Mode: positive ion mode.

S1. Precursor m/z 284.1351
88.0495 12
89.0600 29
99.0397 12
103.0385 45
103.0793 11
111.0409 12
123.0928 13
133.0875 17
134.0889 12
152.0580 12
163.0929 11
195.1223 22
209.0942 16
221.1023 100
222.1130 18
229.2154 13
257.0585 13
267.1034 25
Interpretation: Small ions: 103.0385 C4H7O3+, 89.0600 C4H9O2+. No confident formula. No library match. It comes off at 1.5 min.

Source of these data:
Organism or sample type: Homo sapiens
Acquired on: maXis
Material: feces (swab extract)
Method: RP C18 LC-MS/MS positive, maXis qTOF
Extract: 90% ethanol
Data set: AMG 500 antibiotics 09222016
Accession: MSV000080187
